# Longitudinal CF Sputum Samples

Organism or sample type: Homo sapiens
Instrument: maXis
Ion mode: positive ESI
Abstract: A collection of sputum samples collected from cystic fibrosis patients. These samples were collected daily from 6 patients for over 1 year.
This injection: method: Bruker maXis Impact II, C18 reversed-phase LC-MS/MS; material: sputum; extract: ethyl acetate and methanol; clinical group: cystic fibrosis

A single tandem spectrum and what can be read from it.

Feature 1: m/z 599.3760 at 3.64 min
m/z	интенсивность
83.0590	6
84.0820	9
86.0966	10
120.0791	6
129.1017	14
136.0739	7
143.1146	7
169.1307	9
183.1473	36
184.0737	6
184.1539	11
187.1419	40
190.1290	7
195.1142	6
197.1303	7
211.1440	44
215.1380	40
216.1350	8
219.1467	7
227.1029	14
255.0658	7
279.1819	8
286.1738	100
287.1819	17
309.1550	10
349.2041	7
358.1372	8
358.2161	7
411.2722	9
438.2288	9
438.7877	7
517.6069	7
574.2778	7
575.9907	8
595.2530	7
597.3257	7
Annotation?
Best ion formula, uncertain: C28H51N6O8+. The call may need more than this one scan. (p = 0.53).
Annotated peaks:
  83.0590: C4H7N2+
  84.0820: C5H10N+
  86.0966: C5H12N+
  120.0791: C8H10N+
  129.1017: C6H13N2O+
  184.1539: C8H18N5+
  190.1290: C6H16N5O2+
  197.1303: C15H17+
  211.1440: C11H19N2O2+
  215.1380: C10H19N2O3+
  349.2041: C14H29N4O6+
  358.1372: C13H20N5O7+
  358.2161: C13H32N3O8+
